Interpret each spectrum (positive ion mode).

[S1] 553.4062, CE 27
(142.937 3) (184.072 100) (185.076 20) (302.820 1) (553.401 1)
Probably LPC 20:0 or its isomer PC O-20:0, C28H58NO7P, as [M+H]+. What was isolated is the M+1 isotope of that ion. RT 403 s.

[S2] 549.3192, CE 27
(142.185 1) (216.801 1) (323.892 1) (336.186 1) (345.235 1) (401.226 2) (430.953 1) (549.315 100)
Tentative composition C32H46NaO6+. This ion alone may not settle the call. RT 405 s.

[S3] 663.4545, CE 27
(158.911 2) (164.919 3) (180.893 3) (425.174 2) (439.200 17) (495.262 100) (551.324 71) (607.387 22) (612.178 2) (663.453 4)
[M+H]+ of C42H63O4P; probably Tris(2,4-di-tert-butylphenyl)phosphate, CC(C)(C)c1ccc(OP(=O)(Oc2ccc(C(C)(C)C)cc2C(C)(C)C)Oc2ccc(C(C)(C)C)cc2C(C)(C)C)c(C(C)(C)C)c1 or a near isomer. Likely class: Organic phosphoric acids and derivatives. RT 406 s.
Possible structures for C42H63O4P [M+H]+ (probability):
  Tris(2,4-di-tert-butylphenyl)phosphate, CC(C)(C)c1ccc(OP(=O)(Oc2ccc(C(C)(C)C)cc2C(C)(C)C)Oc2ccc(C(C)(C)C)cc2C(C)(C)C)c(C(C)(C)C)c1, p=0.40
  tris(3,5-ditert-butylphenyl) phosphate, CC(C)(C)c1cc(OP(=O)(Oc2cc(C(C)(C)C)cc(C(C)(C)C)c2)Oc2cc(C(C)(C)C)cc(C(C)(C)C)c2)cc(C(C)(C)C)c1, p=0.04
  not listed, p=0.56
Assigned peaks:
  439.200 = C26H32O4P+
  495.262 = C30H40O4P+ (C12H24 lost)
  551.324 = C34H48O4P+ (C8H16 lost)
  607.387 = C38H56O4P+ (C4H8 lost)
  663.453 = precursor

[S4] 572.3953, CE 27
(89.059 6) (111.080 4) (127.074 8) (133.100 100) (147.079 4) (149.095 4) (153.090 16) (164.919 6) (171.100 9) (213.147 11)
Ion C34H54NO6+, likely [M+NH4]+ of C34H50O6; structure open. RT 406 s.
Assigned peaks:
  111.080 = C7H11O+
  127.074 = C7H11O2+
  133.100 = C10H13+
  149.095 = C10H13O+
  153.090 = C9H13O2+
  171.100 = C9H15O3+
  213.147 = C12H21O3+

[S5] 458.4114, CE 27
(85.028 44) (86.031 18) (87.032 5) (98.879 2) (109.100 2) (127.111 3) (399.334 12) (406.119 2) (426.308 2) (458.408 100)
Tentative composition C27H54NO4+. What was isolated is the M+2 isotope of that ion. RT 409 s.

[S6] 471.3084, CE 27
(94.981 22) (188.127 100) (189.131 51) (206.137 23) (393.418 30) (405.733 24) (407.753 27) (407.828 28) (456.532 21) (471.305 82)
The ion is C24H48KO6+. This ion alone may not settle the call. Some main peaks are unassigned, so the spectrum may be mixed. RT 410 s.

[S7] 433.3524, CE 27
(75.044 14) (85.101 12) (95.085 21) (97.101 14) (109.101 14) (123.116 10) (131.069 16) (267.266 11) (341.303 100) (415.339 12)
[M+H]+ of C24H48O6; a weak lead is 3-(2,3-Dihydroxypropoxy)-2-hydroxypropyl stearate, CCCCCCCCCCCCCCCCCC(=O)OCC(O)COCC(O)CO or something close to it. Likely class: Glycerolipids. RT 410 s.
Possible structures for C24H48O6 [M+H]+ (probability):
  3-(2,3-Dihydroxypropoxy)-2-hydroxypropyl stearate, CCCCCCCCCCCCCCCCCC(=O)OCC(O)COCC(O)CO, p=0.53
  CCCCCCCCCCCCCCCCCC(=O)OC(CO)COCC(O)CO, p=0.07
  CC(C)CCCCCCCCCCCCCCC(=O)OCC(O)COCC(O)CO, p=0.05
  not listed, p=0.35
Assigned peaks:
  75.044 = C3H7O2+
  85.101 = C6H13+
  95.085 = C7H11+
  97.101 = C7H13+
  109.101 = C8H13+
  123.116 = C9H15+
  131.069 = C6H11O3+
  267.266 = C18H35O+ (C6H14O5 lost)
  341.303 = C21H41O3+ (C3H8O3 lost)
  415.339 = C24H47O5+ (H2O lost)

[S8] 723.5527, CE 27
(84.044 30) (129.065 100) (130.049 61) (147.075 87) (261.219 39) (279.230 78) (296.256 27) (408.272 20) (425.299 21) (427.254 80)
Tentative formulas, best first: C41H75N2O8+, score 0.61. Under C41H75N2O8+: fragment formulas: 425.299 C23H41N2O5+, 408.272 C23H38NO5+, 296.256 C18H34NO2+, 279.230 C18H31O2+, 261.219 C18H29O+, 147.075 C5H11N2O3+, 130.049 C5H8NO3+, 129.065 C5H9N2O2+, 84.044 C4H6NO+. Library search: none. RT 410 s.

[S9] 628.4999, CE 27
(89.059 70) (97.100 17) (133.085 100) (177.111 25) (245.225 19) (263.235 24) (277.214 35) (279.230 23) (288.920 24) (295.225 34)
Tentative composition C32H70NO10+. The spectrum may be mixed. RT 410 s.
Possible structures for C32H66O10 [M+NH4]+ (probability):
  CCCCCCCCCCCCCCOCCOCCOCCOCCOCCOCCOCCOCCOCCO, p=0.40
  not listed, p=0.60
Assigned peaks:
  89.059 = C4H9O2+
  97.100 = C7H13+
  133.085 = C6H13O3+
  177.111 = C8H17O4+
  245.225 = C18H29+
  263.235 = C18H31O+
  277.214 = C18H29O2+
  279.230 = C18H31O2+
  295.225 = C18H31O3+

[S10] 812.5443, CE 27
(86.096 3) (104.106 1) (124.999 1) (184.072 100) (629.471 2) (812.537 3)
Probably PC 36:5;O2, C44H78NO10P, as [M+H]+. RT 411 s.
Assigned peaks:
  184.072 = C5H15NO4P+
  812.537 = precursor

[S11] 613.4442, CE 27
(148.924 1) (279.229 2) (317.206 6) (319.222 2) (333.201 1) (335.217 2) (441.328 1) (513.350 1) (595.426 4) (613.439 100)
Tentative composition C36H62NaO6+. RT 411 s.
Possible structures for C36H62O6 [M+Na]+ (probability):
  CCCCCC1OC1CC=CCCCCCCCC(=O)OOC(=O)CCCCCCCC=CCC1OC1CCCCC (in silico), p=0.13
  not listed, p=0.87
Assigned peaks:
  279.229 = C18H31O2+
  317.206 = C18H30NaO3+
  319.222 = C18H32NaO3+
  333.201 = C18H30NaO4+
  335.217 = C18H32NaO4+
  513.350 = C30H50NaO5+ (C6H12O lost)
  613.439 = precursor

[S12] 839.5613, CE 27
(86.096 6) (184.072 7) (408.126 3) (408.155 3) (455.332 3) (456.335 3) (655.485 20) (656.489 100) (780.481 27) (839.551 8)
Mass differences fit C3H9N to 780.481. By mass alone: 86.096 C5H12N+. No formula scored well. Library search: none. RT 411 s.

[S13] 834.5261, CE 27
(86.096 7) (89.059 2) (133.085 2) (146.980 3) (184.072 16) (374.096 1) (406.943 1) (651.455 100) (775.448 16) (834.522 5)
Tentative composition C44H78NNaO10P+. This ion alone may not settle the call. RT 412 s.
Assigned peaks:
  86.096 = C5H12N+
  775.448 = C41H69NaO10P+ (C3H9N lost)
  834.522 = precursor

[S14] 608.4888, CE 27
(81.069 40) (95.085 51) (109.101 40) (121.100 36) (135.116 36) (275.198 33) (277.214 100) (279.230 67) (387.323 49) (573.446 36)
Tentative composition C36H66NO6+. This ion alone may not settle the call. RT 412 s.
Assigned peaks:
  81.069 = C6H9+
  95.085 = C7H11+
  109.101 = C8H13+
  121.100 = C9H13+
  135.116 = C10H15+
  277.214 = C18H29O2+
  279.230 = C18H31O2+
  387.323 = C26H43O2+

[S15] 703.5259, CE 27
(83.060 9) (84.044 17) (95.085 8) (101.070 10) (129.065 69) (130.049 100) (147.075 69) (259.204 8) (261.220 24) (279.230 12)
Ion C41H71N2O7+, likely [M+H]+ of C41H70N2O7; structure open. This ion alone may not settle the call. RT 412 s.
Assigned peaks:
  83.060 = C4H7N2+
  84.044 = C4H6NO+
  95.085 = C7H11+
  101.070 = C4H9N2O+
  129.065 = C5H9N2O2+
  130.049 = C5H8NO3+
  147.075 = C5H11N2O3+
  259.204 = C18H27O+
  261.220 = C18H29O+
  279.230 = C18H31O2+

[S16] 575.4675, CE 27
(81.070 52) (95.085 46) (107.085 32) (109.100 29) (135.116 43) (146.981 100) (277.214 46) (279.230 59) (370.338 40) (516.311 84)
By mass alone: 135.116 C10H15+, 109.100 C8H13+, 107.085 C8H11+, 95.085 C7H11+, 81.070 C6H9+. No formula scored well. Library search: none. RT 412 s.

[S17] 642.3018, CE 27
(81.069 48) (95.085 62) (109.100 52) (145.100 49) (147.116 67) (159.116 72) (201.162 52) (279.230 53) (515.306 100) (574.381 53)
By mass alone: 159.116 C12H15+, 147.116 C11H15+, 145.100 C11H13+, 109.100 C8H13+, 95.085 C7H11+, 81.069 C6H9+. No formula scored well. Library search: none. RT 412 s.

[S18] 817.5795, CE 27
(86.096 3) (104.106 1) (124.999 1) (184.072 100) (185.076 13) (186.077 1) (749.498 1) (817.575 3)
Probably PC 36:3;O2, C44H82NO10P, as [M+H]+. What was isolated is the M+1 isotope of that ion. RT 413 s.

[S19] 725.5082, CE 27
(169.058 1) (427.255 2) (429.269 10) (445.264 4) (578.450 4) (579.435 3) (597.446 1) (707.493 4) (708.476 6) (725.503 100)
Ion C41H70N2NaO7+, likely [M+Na]+ of C41H70N2O7; structure open. RT 413 s.
Assigned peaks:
  169.058 = C5H10N2NaO3+
  427.255 = C23H36N2NaO4+
  429.269 = C23H38N2NaO4+
  445.264 = C23H38N2NaO5+
  578.450 = C36H61NNaO3+ (C5H9NO4 lost)
  707.493 = C41H68N2NaO6+ (H2O lost)
  708.476 = C41H67NNaO7+ (NH3 lost)
  725.503 = precursor

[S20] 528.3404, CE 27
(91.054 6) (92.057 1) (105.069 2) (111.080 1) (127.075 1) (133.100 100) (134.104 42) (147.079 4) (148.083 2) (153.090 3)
Tentative composition C32H47O6+. What was isolated is the M+1 isotope of that ion. RT 413 s.

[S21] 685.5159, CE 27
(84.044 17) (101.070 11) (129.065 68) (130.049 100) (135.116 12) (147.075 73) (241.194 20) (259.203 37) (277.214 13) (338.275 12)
Ion C41H69N2O6+, likely [M+H]+ of C41H68N2O6; structure open. Likely class: Carboxylic acids and derivatives. RT 413 s.
Possible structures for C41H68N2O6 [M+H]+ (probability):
  CCCCCC=CCC=CCCCCCCCC(=O)OC(C)C=CCC=CCC=CCCCCCCCC(=O)NC(CCC(N)=O)C(=O)O, p=0.30
  not listed, p=0.70
Assigned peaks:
  84.044 = C4H6NO+
  101.070 = C4H9N2O+
  129.065 = C5H9N2O2+
  130.049 = C5H8NO3+
  135.116 = C10H15+
  147.075 = C5H11N2O3+
  241.194 = C18H25+
  259.203 = C18H27O+
  277.214 = C18H29O2+

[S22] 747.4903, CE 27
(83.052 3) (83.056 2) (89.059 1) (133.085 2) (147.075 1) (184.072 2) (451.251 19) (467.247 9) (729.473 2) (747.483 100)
By mass alone: 147.075 C5H11N2O3+, 89.059 C4H9O2+. No formula scored well. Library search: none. RT 414 s.

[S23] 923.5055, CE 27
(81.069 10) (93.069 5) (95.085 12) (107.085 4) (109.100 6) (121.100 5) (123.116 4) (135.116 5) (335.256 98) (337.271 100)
Ion C45H81O15P2+, likely [M+H]+ of C45H80O15P2; structure open. Likely class: Glycerophospholipids. RT 414 s.
Possible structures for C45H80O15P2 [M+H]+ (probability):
  CCC=CC=CC=CCCCCCCCCCC(=O)OCC(O)COP(=O)(O)OCC(O)COP(=O)(O)OCC(O)COC(=O)CCCCCCCCC=CC=CCCCCC, p=0.30
  not listed, p=0.70
Assigned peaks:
  81.069 = C6H9+
  93.069 = C7H9+
  95.085 = C7H11+
  107.085 = C8H11+
  109.100 = C8H13+
  121.100 = C9H13+
  135.116 = C10H15+
  335.256 = C21H35O3+
  337.271 = C21H37O3+

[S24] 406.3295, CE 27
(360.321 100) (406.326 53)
Ion C23H45NNaO3+, likely [M+Na]+ of C23H45NO3; structure open. This ion alone may not settle the call. RT 414 s.
Assigned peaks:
  360.321 = C22H43NNaO+ (CH2O2 lost)
  406.326 = precursor

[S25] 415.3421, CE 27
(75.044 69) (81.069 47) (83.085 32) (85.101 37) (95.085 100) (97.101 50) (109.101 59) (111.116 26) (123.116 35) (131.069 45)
Ion C24H47O5+, likely [M+H]+ of C24H46O5; structure open. RT 415 s.
Assigned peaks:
  75.044 = C3H7O2+
  81.069 = C6H9+
  83.085 = C6H11+
  85.101 = C6H13+
  95.085 = C7H11+
  97.101 = C7H13+
  109.101 = C8H13+
  111.116 = C8H15+
  123.116 = C9H15+
  131.069 = C6H11O3+

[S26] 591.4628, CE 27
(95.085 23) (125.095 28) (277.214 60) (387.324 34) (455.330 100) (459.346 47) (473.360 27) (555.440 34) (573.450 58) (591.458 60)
Tentative composition C36H63O6+. RT 415 s.
Assigned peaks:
  95.085 = C7H11+
  125.095 = C8H13O+
  277.214 = C18H29O2+
  387.324 = C26H43O2+
  459.346 = C29H47O4+ (C7H16O2 lost)
  473.360 = C30H49O4+ (C6H14O2 lost)
  555.440 = C36H59O4+ (2 H2O lost)
  573.450 = C36H61O5+ (H2O lost)
  591.458 = precursor

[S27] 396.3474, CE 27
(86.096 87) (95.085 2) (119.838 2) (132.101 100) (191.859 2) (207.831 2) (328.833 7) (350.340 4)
Probably FA 18:1 amide of leucine, C24H45NO3, as [M+H]+. RT 417 s.
Assigned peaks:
  86.096 = C5H12N+
  132.101 = C6H14NO2+
  350.340 = C23H44NO+ (CH2O2 lost)

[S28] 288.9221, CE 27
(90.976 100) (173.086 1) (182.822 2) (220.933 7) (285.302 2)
Reads as inorganic or metal-containing ion. RT 417 s.

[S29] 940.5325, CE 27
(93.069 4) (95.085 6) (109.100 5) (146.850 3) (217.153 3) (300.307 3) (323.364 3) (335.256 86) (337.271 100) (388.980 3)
Tentative composition C45H84NO15P2+. This ion alone may not settle the call. RT 417 s.
Assigned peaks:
  95.085 = C7H11+
  109.100 = C8H13+
  335.256 = C21H35O3+
  337.271 = C21H37O3+

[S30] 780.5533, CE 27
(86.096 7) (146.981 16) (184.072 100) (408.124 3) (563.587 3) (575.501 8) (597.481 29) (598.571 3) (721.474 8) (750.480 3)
Tentative composition C42H80NNaO8P+. Likely class: Glycerophospholipids. RT 417 s.
Assigned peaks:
  86.096 = C5H12N+
  146.981 = C2H5NaO4P+
  575.501 = C37H67O4+
  721.474 = C39H71NaO8P+ (C3H9N lost)

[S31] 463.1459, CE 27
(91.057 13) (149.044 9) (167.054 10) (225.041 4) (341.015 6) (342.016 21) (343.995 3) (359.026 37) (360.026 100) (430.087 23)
Reads as siloxane background ion. A better scan would help confirm this. RT 419 s.

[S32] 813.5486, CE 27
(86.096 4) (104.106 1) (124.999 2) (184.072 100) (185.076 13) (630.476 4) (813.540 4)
The ion is C44H79NO10P+. Likely class: Glycerophospholipids. What was isolated is the M+1 isotope of that ion. RT 421 s.

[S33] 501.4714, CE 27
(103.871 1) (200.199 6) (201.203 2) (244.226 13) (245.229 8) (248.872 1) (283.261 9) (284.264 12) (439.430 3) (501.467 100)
Tentative composition C30H62NO4+. What was isolated is the M+1 isotope of that ion. RT 421 s.

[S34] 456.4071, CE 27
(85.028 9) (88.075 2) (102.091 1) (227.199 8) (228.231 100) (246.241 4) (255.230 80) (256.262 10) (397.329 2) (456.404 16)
Tentative composition C27H54NO4+. A better scan would help confirm this. The spectrum may be mixed. RT 421 s.
Assigned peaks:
  85.028 = C4H5O2+
  227.199 = C14H27O2+
  228.231 = C14H30NO+
  246.241 = C14H32NO2+
  255.230 = C16H31O2+
  256.262 = C16H34NO+
  456.404 = precursor

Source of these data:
Source: Helicoverpa armigera
Acquired on: Thermo Fusion Tribrid Orbitrap
Study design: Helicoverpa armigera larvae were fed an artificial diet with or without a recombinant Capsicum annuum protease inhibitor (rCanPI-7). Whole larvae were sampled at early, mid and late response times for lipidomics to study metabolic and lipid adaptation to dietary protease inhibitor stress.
Sample metadata: material: whole larvae; medium: artificial diet; method: positive mode; time: mid response (12-24 h); treatment: artificial diet (control)
Title: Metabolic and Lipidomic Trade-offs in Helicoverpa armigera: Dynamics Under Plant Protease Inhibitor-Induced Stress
